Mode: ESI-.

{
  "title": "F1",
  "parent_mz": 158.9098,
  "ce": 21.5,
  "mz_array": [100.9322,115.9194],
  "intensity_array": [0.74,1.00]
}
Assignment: Likely inorganic or metal-containing ion. Confidence 0.80. The spectrum may be mixed. It comes off at 1401 s.

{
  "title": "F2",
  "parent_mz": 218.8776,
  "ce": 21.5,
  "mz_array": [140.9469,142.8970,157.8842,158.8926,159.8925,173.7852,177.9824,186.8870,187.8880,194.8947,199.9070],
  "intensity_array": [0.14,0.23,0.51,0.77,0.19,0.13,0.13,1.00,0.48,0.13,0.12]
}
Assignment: Likely inorganic or metal-containing ion. Confidence 0.80. It comes off at 1401 s.

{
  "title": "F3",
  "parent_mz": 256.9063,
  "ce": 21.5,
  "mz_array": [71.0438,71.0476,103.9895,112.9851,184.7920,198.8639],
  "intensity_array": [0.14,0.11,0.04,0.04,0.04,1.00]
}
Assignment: Likely inorganic or metal-containing ion. This scan alone may not settle the call. Confidence 0.78. It comes off at 1400 s.

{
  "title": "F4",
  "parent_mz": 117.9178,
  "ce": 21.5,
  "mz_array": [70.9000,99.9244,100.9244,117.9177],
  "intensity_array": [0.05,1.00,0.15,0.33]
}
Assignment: Likely inorganic or metal-containing ion. This scan alone may not settle the call. Confidence 0.78. The spectrum may be mixed. It comes off at 1405 s.

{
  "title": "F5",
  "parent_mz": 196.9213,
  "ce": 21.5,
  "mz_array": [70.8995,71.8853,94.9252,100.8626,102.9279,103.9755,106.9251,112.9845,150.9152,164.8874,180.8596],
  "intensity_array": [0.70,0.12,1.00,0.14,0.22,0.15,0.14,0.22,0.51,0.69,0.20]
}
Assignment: Likely inorganic or metal-containing ion. Confidence 0.80. It comes off at 1400 s.

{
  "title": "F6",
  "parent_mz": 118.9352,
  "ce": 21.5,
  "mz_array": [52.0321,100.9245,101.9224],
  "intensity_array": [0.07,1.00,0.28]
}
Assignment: Likely inorganic or metal-containing ion. This scan alone may not settle the call. Confidence 0.78. The spectrum may be mixed. It comes off at 1401 s.

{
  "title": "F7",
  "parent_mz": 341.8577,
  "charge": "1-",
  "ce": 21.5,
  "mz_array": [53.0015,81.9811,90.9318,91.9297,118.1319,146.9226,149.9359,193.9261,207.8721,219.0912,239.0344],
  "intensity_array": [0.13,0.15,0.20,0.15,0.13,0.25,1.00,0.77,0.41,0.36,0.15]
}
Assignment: Likely inorganic or metal-containing ion. Confidence 0.80. It comes off at 1402 s.

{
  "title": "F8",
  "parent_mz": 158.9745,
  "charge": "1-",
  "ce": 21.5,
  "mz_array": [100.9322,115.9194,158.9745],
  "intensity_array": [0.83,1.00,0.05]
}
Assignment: Likely inorganic or metal-containing ion. Confidence 0.80. It comes off at 1402 s.

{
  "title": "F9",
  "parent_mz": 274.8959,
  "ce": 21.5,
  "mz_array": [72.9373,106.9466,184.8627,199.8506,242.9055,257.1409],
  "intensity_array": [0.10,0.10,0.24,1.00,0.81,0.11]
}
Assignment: Likely inorganic or metal-containing ion. Confidence 0.80. It comes off at 1403 s.

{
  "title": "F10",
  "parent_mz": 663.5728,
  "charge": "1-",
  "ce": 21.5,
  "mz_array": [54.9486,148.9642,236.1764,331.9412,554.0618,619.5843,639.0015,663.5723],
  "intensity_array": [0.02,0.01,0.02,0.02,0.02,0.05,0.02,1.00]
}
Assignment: Likely inorganic or metal-containing ion. Confidence 0.65. It comes off at 1401 s.

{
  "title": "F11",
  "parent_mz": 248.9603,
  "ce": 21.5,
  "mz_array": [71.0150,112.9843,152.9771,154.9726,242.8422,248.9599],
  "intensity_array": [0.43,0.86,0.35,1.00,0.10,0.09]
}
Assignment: Likely inorganic or metal-containing ion. Confidence 0.65. It comes off at 1402 s.

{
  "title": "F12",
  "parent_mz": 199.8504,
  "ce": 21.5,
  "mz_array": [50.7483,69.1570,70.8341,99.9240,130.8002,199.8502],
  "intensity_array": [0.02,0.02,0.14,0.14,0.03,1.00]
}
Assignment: Likely inorganic or metal-containing ion. This scan alone may not settle the call. Confidence 0.78. It comes off at 1404 s.

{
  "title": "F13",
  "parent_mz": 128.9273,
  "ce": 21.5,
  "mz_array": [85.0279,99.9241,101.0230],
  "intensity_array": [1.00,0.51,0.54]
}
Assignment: Likely inorganic or metal-containing ion. This scan alone may not settle the call. Confidence 0.78. It comes off at 1405 s.

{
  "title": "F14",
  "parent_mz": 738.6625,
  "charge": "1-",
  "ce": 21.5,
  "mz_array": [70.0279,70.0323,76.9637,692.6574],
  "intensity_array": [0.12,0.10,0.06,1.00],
  "label": ["","","","C44H86NO4- (loss of CH2O2)"]
}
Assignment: Composition C45H88NO6-; not identified further. This scan alone may not settle the call. Confidence 0.98. It comes off at 1403 s.

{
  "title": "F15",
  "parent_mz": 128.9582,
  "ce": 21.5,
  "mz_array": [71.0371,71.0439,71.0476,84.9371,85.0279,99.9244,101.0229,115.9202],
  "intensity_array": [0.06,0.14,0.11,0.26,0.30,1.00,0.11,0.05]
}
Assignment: Likely inorganic or metal-containing ion. This scan alone may not settle the call. Confidence 0.78. The spectrum may be mixed. It comes off at 1404 s.

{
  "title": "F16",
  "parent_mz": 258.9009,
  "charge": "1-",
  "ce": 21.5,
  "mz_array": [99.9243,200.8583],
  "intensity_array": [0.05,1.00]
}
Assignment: Likely inorganic or metal-containing ion. This scan alone may not settle the call. Confidence 0.78. It comes off at 1400 s.

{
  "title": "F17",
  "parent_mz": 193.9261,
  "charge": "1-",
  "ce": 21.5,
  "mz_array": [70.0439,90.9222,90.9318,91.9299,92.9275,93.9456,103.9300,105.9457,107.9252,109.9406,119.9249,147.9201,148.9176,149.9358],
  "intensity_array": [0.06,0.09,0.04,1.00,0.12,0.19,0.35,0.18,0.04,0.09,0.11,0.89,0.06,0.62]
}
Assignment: Likely inorganic or metal-containing ion. Confidence 0.80. It comes off at 1403 s.

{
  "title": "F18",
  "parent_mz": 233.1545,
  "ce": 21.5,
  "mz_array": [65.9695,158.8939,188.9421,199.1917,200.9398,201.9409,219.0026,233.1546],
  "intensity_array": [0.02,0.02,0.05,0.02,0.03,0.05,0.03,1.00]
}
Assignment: Likely inorganic or metal-containing ion. This scan alone may not settle the call. Confidence 0.78. It comes off at 1404 s.

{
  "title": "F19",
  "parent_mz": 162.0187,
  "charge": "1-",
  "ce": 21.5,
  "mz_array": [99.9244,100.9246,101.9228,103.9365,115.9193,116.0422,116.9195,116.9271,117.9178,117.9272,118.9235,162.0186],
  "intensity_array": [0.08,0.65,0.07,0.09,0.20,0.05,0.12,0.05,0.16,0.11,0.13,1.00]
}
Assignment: Likely inorganic or metal-containing ion. Confidence 0.80. The spectrum may be mixed. It comes off at 1403 s.

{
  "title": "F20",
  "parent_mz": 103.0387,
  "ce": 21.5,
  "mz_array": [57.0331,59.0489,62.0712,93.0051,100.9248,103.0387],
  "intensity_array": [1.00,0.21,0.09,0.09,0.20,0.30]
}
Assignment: Mass differences fit CH2O2 to 57.0331. No confident formula. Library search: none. The spectrum may be mixed. It comes off at 1402 s.

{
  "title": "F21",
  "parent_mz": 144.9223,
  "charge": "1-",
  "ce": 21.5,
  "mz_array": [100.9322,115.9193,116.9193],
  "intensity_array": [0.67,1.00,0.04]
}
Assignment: Likely inorganic or metal-containing ion. Confidence 0.80. It comes off at 1401 s.

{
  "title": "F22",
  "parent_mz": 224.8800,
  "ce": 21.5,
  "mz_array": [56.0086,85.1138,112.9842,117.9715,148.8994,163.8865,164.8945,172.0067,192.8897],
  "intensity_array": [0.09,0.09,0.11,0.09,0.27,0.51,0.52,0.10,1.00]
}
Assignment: Likely inorganic or metal-containing ion. Confidence 0.80. It comes off at 1401 s.

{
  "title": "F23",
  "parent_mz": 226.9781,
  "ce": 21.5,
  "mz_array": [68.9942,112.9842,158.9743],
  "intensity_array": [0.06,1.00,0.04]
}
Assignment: Likely inorganic or metal-containing ion. This scan alone may not settle the call. Confidence 0.78. It comes off at 1404 s.

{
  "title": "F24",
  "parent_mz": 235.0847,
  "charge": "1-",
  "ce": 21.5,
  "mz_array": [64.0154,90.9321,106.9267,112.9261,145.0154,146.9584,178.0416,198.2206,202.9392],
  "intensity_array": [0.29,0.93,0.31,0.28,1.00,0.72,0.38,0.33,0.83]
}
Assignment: Likely inorganic or metal-containing ion. This scan alone may not settle the call. Confidence 0.78. It comes off at 1403 s.

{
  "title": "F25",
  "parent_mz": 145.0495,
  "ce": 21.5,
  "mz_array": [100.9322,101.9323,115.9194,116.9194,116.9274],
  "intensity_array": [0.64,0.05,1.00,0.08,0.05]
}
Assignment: Likely inorganic or metal-containing ion. Confidence 0.80. The spectrum may be mixed. It comes off at 1401 s.

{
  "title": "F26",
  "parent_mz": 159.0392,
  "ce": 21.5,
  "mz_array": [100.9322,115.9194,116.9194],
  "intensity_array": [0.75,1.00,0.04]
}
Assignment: Likely inorganic or metal-containing ion. Confidence 0.80. The spectrum may be mixed. It comes off at 1400 s.

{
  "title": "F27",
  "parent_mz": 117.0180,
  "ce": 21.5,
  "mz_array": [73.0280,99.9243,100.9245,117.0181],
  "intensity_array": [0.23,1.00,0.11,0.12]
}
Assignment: Likely inorganic or metal-containing ion. Confidence 0.80. The spectrum may be mixed. It comes off at 1404 s.

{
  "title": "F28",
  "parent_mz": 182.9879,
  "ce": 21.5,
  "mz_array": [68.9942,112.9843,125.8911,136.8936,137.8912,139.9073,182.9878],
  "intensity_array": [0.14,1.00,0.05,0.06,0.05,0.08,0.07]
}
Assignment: Likely inorganic or metal-containing ion. Confidence 0.80. It comes off at 1404 s.

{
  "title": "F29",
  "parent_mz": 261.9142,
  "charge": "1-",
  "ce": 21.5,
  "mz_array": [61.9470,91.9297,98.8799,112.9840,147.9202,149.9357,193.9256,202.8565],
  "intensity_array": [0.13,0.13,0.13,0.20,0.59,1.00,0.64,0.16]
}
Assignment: Likely inorganic or metal-containing ion. Confidence 0.80. It comes off at 1399 s.

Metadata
Organism: Solanum lycopersicum
Mass spectrometer: Thermo Q Exactive Plus Orbitrap
This injection: extract: isopropanol/chloroform/methanol lipid extraction; material: roots; method: C30 reversed phase, negative mode; strain: Moneymaker; treatment: control (no waterlogging); chromatography: Reversed phase; Thermo Accucore C30 (150 x 2.1mm,2.6um)
Study: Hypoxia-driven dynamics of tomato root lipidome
